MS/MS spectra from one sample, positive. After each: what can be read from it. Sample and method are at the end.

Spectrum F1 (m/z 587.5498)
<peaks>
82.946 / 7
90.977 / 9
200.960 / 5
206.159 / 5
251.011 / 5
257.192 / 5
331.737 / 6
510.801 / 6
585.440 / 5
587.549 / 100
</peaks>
Ion formula probably C36H72N2NaO2+. This ion alone may not settle the call. RT = 8.8 min

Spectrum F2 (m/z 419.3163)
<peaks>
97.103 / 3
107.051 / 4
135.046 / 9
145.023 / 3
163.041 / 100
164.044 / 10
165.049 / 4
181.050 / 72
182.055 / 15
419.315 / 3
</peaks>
Ion formula probably C26H43O4+. This scan alone may not settle the call. Some main peaks are unassigned, so the spectrum may be mixed. RT = 8.3 min

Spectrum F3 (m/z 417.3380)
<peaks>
80.946 / 16
119.050 / 13 [C8H7O+]
125.060 / 7 [C7H9O2+]
147.045 / 100 [C9H7O2+]
148.047 / 19
153.056 / 9
165.055 / 80 [C9H9O3+]
166.057 / 6
190.910 / 5
415.361 / 7
</peaks>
Ion formula probably C27H45O3+. This scan alone may not settle the call. RT = 8.9 min.
Chance of each structure for C27H44O3 [M+H]+: 3-(4-octadecoxyphenyl)prop-2-enoic acid, CCCCCCCCCCCCCCCCCCOc1ccc(C=CC(=O)O)cc1 (0.11); Octadecyl cis-p-coumarate, CCCCCCCCCCCCCCCCCCOC(=O)C=Cc1ccc(O)cc1 (0.05); not listed (0.84)

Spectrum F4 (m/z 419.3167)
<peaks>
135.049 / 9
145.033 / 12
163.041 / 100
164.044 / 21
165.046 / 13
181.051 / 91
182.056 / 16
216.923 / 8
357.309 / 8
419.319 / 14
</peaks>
Ion formula probably C26H43O4+. This scan alone may not settle the call. Some main peaks are unassigned, so the spectrum may be mixed. RT = 8.3 min

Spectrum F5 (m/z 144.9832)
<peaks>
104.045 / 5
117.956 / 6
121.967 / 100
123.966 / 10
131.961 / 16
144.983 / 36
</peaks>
Ion formula probably C5H2N2NaS+. This spectrum alone may not be enough to confirm it. Some main peaks are unassigned, so the spectrum may be mixed. RT = 8.3 min

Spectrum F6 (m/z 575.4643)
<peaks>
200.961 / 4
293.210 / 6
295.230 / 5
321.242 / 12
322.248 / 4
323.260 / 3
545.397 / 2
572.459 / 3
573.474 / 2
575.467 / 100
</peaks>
Ion formula probably C36H63O5+. This scan alone may not settle the call. RT = 8.9 min

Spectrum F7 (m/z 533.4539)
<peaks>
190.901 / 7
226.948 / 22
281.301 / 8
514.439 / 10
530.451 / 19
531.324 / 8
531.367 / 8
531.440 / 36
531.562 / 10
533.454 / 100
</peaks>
Ion formula probably C32H62NaO4+. This ion alone may not settle the call. RT = 8.8 min

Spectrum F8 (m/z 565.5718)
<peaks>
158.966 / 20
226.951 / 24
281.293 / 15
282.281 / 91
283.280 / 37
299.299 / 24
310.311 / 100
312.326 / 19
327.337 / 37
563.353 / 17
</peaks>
Ion formula probably C36H73N2O2+. This scan alone may not settle the call. RT = 8.8 min

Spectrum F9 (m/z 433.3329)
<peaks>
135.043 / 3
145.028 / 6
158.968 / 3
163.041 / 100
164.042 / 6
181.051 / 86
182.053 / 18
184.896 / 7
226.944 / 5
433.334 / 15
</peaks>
Ion formula probably C27H45O4+. This scan alone may not settle the call. Some main peaks are unassigned, so the spectrum may be mixed. RT = 8.5 min

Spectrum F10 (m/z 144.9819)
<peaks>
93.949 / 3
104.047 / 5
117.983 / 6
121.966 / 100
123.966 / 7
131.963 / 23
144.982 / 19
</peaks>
Likely inorganic or metal-containing ion. RT = 8.4 min

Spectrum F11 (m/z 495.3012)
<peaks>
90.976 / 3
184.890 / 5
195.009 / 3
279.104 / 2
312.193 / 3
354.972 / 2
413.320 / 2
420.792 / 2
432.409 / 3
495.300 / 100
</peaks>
Composition C29H45NaO3P+; not identified further. This ion alone may not settle the call. RT = 8.2 min

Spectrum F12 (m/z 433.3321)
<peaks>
135.044 / 6 [C8H7O2+]
163.040 / 93 [C9H7O3+]
164.041 / 10
181.050 / 100 [C9H9O4+]
182.053 / 11
433.334 / 7 [C27H45O4+ precursor]
</peaks>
Ion C27H45O4+, likely [M+H]+ of C27H44O4; structure open. RT = 8.6 min.
Chance of each structure for C27H44O4 [M+H]+: octadecyl (E)-3-(3,4-dihydroxyphenyl)prop-2-enoate, CCCCCCCCCCCCCCCCCCOC(=O)C=Cc1ccc(O)c(O)c1 (0.48); not listed (0.52)

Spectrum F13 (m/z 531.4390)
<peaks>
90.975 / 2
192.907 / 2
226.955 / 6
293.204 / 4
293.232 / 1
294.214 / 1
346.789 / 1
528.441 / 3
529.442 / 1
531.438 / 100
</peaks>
Ion formula probably C32H60NaO4+. This ion alone may not settle the call. RT = 8.9 min

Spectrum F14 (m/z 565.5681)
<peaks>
281.293 / 11 [C18H37N2+]
282.281 / 84 [C18H36NO+]
283.283 / 12
299.311 / 9
309.329 / 8
310.312 / 48 [C20H40NO+]
311.315 / 21
327.340 / 14
563.460 / 19
565.570 / 100 [C36H73N2O2+ precursor]
</peaks>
Ion formula probably C36H73N2O2+. RT = 8.9 min.
Chance of each structure for C36H72N2O2 [M+H]+: N-[2-(hexadecanoylamino)ethyl]octadecanamide, CCCCCCCCCCCCCCCCCC(=O)NCCNC(=O)CCCCCCCCCCCCCCC (0.20); N-[4-(hexadecanoylamino)butyl]hexadecanamide, CCCCCCCCCCCCCCCC(=O)NCCCCNC(=O)CCCCCCCCCCCCCCC (0.10); not listed (0.70)

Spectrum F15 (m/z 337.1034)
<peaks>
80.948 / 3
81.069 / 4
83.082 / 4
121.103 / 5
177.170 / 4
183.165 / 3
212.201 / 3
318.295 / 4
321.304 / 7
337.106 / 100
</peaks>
Ion formula probably C18H18NaO5+. This scan alone may not settle the call. RT = 8.4 min

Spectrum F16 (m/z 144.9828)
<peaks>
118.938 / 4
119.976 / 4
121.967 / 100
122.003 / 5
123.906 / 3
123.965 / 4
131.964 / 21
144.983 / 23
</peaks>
Likely inorganic or metal-containing ion. RT = 8.5 min

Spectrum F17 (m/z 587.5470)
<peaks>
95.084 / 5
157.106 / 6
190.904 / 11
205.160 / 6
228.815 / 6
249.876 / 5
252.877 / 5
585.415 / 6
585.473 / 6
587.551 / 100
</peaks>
Ion formula probably C36H72N2NaO2+. This ion alone may not settle the call. RT = 8.8 min

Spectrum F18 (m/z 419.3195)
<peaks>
85.100 / 11
90.978 / 15
95.085 / 10 [C7H11+]
107.968 / 9
163.038 / 100 [C9H7O3+]
181.009 / 10
181.050 / 49 [C9H9O4+]
182.057 / 33
250.972 / 9
417.370 / 10
</peaks>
Tentatively heptadecyl 3-(3,4-dihydroxyphenyl)prop-2-enoate, CCCCCCCCCCCCCCCCCOC(=O)C=Cc1ccc(O)c(O)c1 or a related isomer (C26H42O4, [M+H]+). This scan alone may not settle the call. RT = 8.3 min.
Chance of each structure for C26H42O4 [M+H]+: heptadecyl 3-(3,4-dihydroxyphenyl)prop-2-enoate, CCCCCCCCCCCCCCCCCOC(=O)C=Cc1ccc(O)c(O)c1 (0.59); not listed (0.41)

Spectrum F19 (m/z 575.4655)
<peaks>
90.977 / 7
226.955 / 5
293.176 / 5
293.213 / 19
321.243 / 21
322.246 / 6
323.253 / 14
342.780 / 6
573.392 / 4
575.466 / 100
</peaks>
Ion formula probably C36H63O5+. This scan alone may not settle the call. RT = 8.9 min

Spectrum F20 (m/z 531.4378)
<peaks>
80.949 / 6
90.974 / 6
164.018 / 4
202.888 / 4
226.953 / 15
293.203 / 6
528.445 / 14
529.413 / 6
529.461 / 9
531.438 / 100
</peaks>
Ion formula probably C32H60NaO4+. This ion alone may not settle the call. RT = 8.9 min

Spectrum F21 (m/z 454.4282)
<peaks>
138.126 / 8
166.124 / 6
184.134 / 24 [C10H18NO2+]
185.137 / 6
270.316 / 17 [C18H40N+]
408.420 / 13 [C27H54NO+ (loss of CH2O2)]
436.415 / 100 [C28H54NO2+ (loss of H2O)]
437.421 / 21
438.421 / 7
454.425 / 87 [C28H56NO3+ precursor]
</peaks>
Tentatively 10-(octadecylamino)-10-oxodecanoic acid, CCCCCCCCCCCCCCCCCCNC(=O)CCCCCCCCC(=O)O or a related isomer (C28H55NO3, [M+H]+). RT = 8.2 min.
Chance of each structure for C28H55NO3 [M+H]+: 10-(octadecylamino)-10-oxodecanoic acid, CCCCCCCCCCCCCCCCCCNC(=O)CCCCCCCCC(=O)O (0.63); not listed (0.37)

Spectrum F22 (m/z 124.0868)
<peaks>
83.060 / 2 [C4H7N2+ (loss of C2H3N)]
107.052 / 2
124.088 / 100 [C6H10N3+ precursor]
</peaks>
Composition C6H10N3+; not identified further. This scan alone may not settle the call. RT = 8.3 min

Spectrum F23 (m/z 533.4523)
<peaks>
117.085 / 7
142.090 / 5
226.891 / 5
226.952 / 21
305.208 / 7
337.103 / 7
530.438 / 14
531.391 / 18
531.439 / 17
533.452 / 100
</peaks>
Ion formula probably C32H62NaO4+. This ion alone may not settle the call. RT = 8.8 min

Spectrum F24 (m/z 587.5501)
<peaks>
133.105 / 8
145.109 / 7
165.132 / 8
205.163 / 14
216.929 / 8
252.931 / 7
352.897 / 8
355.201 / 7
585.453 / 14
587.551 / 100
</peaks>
Ion formula probably C36H72N2NaO2+. This ion alone may not settle the call. RT = 8.8 min

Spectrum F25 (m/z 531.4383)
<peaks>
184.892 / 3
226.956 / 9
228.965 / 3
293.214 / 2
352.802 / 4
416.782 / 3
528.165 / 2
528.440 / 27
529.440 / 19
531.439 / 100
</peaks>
Ion formula probably C32H60NaO4+. This ion alone may not settle the call. RT = 8.8 min

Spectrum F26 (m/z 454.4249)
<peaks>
138.128 / 22 [C9H16N+]
155.013 / 20
166.122 / 23 [C10H16NO+]
184.134 / 47 [C10H18NO2+]
185.133 / 14 [C14H17+]
270.319 / 20
271.321 / 12
436.414 / 100 [C28H54NO2+ (loss of H2O)]
437.417 / 31
454.426 / 100 [C28H56NO3+ precursor]
</peaks>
Ion formula probably C28H56NO3+. RT = 8.3 min

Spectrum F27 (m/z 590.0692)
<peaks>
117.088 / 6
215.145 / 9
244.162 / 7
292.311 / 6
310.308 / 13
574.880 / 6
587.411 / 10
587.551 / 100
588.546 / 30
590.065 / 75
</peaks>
Likely inorganic or metal-containing ion. This scan alone may not settle the call. RT = 8.8 min

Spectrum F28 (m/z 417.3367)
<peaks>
80.948 / 14
93.053 / 7
123.043 / 9
147.044 / 69 [C9H7O2+]
148.047 / 14
165.054 / 100 [C9H9O3+]
166.061 / 14
173.133 / 9 [C13H17+]
190.904 / 9
415.233 / 8
</peaks>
Ion C27H45O3+, likely [M+H]+ of C27H44O3; structure open. RT = 8.9 min.
Chance of each structure for C27H44O3 [M+H]+: Octadecyl cis-p-coumarate, CCCCCCCCCCCCCCCCCCOC(=O)C=Cc1ccc(O)cc1 (0.45); 3-(4-octadecoxyphenyl)prop-2-enoic acid, CCCCCCCCCCCCCCCCCCOc1ccc(C=CC(=O)O)cc1 (0.16); not listed (0.39)

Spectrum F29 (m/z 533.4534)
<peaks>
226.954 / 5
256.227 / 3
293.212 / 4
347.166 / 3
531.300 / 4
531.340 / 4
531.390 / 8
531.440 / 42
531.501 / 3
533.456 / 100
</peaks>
Ion formula probably C32H62NaO4+. This ion alone may not settle the call. RT = 8.8 min

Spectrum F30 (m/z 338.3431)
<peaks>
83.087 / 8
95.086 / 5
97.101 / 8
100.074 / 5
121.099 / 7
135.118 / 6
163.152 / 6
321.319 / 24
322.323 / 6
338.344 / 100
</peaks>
Composition C22H44NO+; not identified further. This scan alone may not settle the call. RT = 8.3 min

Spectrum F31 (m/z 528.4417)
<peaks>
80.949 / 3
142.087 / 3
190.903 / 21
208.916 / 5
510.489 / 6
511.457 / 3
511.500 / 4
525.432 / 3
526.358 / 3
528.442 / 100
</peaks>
Fragments with one fitting formula: 142.087 C7H12NO2+. RT = 8.8 min

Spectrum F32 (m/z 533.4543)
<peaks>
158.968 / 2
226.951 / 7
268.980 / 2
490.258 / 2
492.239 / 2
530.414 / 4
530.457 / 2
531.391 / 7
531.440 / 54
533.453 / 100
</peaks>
Ion formula probably C32H62NaO4+. This ion alone may not settle the call. RT = 8.8 min

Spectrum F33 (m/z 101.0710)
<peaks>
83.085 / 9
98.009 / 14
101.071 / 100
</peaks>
Ion formula probably C4H9N2O+. This scan alone may not settle the call. RT = 8.6 min

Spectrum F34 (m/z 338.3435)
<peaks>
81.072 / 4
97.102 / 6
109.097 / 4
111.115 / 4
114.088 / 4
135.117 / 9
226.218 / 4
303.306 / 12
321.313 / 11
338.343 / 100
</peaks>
Likely the lipid FA 22:1 amide (C22H43NO, [M+H]+). RT = 8.3 min

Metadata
Sample origin: Homo sapiens
Instrument: impact
Preparation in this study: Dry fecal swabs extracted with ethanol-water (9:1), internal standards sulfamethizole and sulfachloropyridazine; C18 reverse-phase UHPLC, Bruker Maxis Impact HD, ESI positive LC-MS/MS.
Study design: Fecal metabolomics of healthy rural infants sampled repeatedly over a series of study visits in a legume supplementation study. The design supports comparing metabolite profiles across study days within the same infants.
This injection: clinical group: healthy; method: C18 reverse phase, ESI positive, Maxis Impact HD; time: day 18; material: feces; extract: ethanol-water (9:1)
Study: Malawi Legume Study
Keywords: Stool, metabolomics
Repository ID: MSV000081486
